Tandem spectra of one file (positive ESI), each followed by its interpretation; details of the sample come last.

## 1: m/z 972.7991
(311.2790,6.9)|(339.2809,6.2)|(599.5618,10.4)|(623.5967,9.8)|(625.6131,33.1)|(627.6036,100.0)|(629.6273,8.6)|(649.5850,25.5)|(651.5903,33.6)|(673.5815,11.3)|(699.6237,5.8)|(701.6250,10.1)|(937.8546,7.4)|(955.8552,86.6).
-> Ion formula probably C63H106NO6+. tR 27.2 min.

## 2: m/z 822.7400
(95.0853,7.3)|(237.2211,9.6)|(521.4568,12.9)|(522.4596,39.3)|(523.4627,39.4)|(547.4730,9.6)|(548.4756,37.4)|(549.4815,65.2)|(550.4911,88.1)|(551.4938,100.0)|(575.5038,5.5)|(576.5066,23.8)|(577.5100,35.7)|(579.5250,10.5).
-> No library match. Formula: undetermined. Small ions: 95.0853 C7H11+. tR 27.3 min.

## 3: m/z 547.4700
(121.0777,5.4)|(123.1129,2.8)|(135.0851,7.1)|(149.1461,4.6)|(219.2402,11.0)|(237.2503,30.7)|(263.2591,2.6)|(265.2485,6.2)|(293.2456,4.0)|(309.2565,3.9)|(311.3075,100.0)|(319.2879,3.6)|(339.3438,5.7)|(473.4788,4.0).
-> Composition C35H63O4+; not identified further. This scan alone may not settle the call. Some main peaks are unassigned, so the spectrum may be mixed. tR 27.3 min.

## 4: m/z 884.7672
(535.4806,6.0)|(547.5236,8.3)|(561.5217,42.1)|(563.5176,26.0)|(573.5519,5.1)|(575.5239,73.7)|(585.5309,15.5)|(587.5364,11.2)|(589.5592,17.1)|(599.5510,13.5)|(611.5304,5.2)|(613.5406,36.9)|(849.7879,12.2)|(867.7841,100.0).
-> Ion formula probably C56H102NO6+. (p = 0.84). tR 27.3 min.
Annotated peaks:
- m/z 613.5406 C37H73O6+
- m/z 589.5592 C42H71N+•
- m/z 575.5239 C34H71O6+
- m/z 563.5176 C40H67O+
- m/z 561.5217 C37H69O3+
- m/z 547.5236 C40H67+

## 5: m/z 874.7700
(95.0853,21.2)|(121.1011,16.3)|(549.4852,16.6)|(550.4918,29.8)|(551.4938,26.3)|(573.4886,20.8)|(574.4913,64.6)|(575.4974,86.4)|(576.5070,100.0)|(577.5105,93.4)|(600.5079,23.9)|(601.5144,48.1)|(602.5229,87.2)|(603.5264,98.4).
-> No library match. Formula: undetermined. Small ions: 121.1011 C9H13+, 95.0853 C7H11+. tR 27.4 min.

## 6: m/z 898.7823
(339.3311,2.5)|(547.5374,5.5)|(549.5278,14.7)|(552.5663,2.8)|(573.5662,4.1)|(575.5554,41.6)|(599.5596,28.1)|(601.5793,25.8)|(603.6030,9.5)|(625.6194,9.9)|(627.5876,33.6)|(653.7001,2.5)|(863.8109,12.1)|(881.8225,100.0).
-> Ion formula probably C57H104NO6+. tR 27.5 min.

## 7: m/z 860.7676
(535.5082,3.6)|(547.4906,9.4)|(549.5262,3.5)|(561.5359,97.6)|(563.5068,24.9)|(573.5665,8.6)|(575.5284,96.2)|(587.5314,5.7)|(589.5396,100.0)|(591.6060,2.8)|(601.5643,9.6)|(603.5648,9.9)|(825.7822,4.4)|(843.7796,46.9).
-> Ion formula probably C54H102NO6+. (p = 0.70). tR 27.5 min.
Annotated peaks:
- m/z 589.5396 C35H73O6+
- m/z 575.5284 C37H69NO3+•

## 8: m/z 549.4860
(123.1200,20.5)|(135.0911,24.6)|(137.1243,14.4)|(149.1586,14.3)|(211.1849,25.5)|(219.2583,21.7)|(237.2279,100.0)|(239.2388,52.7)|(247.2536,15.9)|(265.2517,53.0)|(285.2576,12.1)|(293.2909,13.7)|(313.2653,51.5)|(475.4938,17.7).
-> Composition C35H65O4+; not identified further. This scan alone may not settle the call. tR 27.7 min.

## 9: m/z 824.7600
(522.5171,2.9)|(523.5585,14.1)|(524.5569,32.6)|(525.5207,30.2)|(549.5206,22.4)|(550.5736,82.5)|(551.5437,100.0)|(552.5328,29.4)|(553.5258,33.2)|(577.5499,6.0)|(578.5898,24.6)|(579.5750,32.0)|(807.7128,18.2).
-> Ion formula probably C51H100NO6+. The selected precursor is its M+2 isotope peak. tR 27.7 min.

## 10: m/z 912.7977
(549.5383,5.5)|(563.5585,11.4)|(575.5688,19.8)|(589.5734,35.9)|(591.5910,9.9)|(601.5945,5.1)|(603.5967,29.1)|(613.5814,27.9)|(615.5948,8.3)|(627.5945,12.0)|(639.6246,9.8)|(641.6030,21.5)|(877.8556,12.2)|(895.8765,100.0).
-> Ion formula probably C58H106NO6+. tR 27.8 min.

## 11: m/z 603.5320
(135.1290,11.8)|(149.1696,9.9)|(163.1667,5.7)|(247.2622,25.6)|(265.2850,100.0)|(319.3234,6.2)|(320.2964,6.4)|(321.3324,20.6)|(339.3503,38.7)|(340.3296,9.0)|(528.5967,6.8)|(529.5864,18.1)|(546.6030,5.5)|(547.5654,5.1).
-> Ion formula probably C39H71O4+. This scan alone may not settle the call. tR 27.8 min.

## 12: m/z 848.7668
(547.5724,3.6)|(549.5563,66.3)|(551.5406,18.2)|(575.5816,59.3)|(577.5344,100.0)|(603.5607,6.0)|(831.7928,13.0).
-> Composition C53H102NO6+; not identified further. This scan alone may not settle the call. tR 27.8 min.

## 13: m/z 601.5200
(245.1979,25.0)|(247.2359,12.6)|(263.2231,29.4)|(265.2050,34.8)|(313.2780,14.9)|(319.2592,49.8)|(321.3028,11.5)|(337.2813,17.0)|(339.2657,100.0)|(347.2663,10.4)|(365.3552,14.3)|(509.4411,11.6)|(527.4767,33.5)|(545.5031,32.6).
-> Ion formula probably C39H69O4+. This scan alone may not settle the call. Some main peaks are unassigned, so the spectrum may be mixed. tR 27.8 min.

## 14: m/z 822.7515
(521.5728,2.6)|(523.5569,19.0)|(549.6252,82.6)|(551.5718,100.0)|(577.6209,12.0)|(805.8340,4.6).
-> Ion formula probably C51H100NO6+. This scan alone may not settle the call. tR 27.9 min.

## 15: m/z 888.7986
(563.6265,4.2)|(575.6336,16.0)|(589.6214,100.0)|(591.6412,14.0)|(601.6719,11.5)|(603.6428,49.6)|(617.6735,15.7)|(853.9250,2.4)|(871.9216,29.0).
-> Composition C56H106NO6+; not identified further. This scan alone may not settle the call. tR 27.9 min.

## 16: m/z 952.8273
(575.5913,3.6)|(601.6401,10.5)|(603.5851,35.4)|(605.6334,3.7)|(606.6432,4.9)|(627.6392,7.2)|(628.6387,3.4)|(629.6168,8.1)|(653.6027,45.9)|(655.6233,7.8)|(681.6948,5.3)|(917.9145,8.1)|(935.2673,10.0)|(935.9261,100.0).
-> Ion formula probably C61H110NO6+. This scan alone may not settle the call. Some main peaks are unassigned, so the spectrum may be mixed. tR 27.9 min.

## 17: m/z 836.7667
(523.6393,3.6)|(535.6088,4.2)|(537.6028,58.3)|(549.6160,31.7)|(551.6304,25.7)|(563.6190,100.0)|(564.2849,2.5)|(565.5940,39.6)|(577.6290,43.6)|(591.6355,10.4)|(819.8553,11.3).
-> Ion formula probably C52H102NO6+. This scan alone may not settle the call. tR 28.0 min.

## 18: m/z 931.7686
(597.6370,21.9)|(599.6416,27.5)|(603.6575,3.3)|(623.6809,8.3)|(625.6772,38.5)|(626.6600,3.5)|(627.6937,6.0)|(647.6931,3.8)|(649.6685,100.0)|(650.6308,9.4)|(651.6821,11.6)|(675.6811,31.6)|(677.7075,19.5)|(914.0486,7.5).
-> Composition C59H104NaO6+; not identified further. This scan alone may not settle the call. tR 28.0 min.

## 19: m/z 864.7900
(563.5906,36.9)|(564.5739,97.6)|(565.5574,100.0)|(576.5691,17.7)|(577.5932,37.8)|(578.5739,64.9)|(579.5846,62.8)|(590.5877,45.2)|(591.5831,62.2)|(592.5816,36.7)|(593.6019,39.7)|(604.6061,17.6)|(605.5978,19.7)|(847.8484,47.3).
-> Ion formula probably C54H104NO6+. The selected precursor is its M+2 isotope peak. tR 28.0 min.

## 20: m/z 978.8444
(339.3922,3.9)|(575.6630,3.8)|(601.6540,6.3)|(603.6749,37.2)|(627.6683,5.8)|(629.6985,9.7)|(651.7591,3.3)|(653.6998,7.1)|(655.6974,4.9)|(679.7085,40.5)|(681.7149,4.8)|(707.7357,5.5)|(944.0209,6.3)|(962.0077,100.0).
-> Ion formula probably C63H112NO6+. This scan alone may not settle the call. Some main peaks are unassigned, so the spectrum may be mixed. tR 28.1 min.

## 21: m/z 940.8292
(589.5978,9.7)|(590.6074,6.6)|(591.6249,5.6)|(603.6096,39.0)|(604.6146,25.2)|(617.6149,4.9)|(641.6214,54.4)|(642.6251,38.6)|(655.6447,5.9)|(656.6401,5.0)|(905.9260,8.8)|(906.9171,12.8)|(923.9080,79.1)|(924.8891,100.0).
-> Ion formula probably C60H110NO6+. Some main peaks are unassigned, so the spectrum may be mixed. tR 28.2 min.

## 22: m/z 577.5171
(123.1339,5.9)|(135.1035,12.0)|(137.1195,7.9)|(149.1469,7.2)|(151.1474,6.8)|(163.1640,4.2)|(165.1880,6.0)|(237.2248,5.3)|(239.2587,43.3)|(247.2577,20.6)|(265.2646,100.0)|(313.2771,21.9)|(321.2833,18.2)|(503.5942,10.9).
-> Composition C37H69O4+; not identified further. This scan alone may not settle the call. Some main peaks are unassigned, so the spectrum may be mixed. tR 28.2 min.

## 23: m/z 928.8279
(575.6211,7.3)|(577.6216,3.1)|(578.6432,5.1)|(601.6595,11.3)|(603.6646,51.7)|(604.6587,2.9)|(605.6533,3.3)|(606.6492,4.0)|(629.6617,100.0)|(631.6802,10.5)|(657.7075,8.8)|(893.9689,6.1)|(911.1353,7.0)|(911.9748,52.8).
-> Ion formula probably C59H110NO6+. This scan alone may not settle the call. tR 28.2 min.

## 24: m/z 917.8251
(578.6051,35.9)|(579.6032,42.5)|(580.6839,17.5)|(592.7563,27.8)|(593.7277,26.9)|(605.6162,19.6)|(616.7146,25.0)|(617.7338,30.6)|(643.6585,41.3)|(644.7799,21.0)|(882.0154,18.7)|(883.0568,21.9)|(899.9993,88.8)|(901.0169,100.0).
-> Composition C57H109N2O6+; not identified further. Another ion of the same compound would help confirm this. tR 28.2 min.

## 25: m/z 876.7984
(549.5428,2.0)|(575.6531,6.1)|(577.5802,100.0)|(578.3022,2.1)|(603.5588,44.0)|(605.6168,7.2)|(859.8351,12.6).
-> Ion formula probably C55H106NO6+. (p = 0.68). tR 28.2 min.
Annotated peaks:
- m/z 603.5588 C39H73NO3+•

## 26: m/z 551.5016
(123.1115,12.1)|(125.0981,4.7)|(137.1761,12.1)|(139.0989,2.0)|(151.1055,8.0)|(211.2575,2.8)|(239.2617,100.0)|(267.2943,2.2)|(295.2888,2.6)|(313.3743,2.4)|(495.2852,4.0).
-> Composition C35H67O4+; not identified further. This scan alone may not settle the call. tR 28.3 min.

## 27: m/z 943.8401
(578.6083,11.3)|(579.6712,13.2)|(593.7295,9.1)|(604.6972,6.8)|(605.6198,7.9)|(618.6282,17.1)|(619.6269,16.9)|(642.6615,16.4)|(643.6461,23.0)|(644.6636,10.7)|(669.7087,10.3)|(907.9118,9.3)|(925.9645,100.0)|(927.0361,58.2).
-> Ion formula probably C59H111N2O6+. Another ion of the same compound would help confirm this. Some main peaks are unassigned, so the spectrum may be mixed. tR 28.3 min.

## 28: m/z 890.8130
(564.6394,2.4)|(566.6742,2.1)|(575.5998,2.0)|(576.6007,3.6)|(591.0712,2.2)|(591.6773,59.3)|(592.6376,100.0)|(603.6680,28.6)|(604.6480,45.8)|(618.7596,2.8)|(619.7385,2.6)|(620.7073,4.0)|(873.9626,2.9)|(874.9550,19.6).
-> Ion formula probably C56H108NO6+. (p = 0.82). tR 28.3 min.
Annotated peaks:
- m/z 592.6376 C40H82NO+

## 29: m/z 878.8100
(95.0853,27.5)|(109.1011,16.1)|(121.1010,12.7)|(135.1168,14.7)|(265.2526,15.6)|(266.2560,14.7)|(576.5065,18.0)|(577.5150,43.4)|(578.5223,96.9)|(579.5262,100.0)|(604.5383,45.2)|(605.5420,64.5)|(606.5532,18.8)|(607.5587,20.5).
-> Ion formula probably C55H106NO6+. The selected precursor is its M+2 isotope peak. tR 28.4 min.

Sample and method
Source: Homo sapiens
Acquired on: LTQ Orbitrap Velos
Study design: Human hepatocarcinoma cells (Huh7) were infected with Ebola virus or mock-treated and sampled over a 0-72 h time course for lipidomics. The design compares infected cells with time-matched mock controls.
This injection: material: hepatocarcinoma cell line cells; time: 8 h; method: lipidomics LC-MS/MS positive mode, LTQ Orbitrap Velos; extract: chloroform/methanol lipid phase (MPLEx); treatment: mock infection (no virus)
Title: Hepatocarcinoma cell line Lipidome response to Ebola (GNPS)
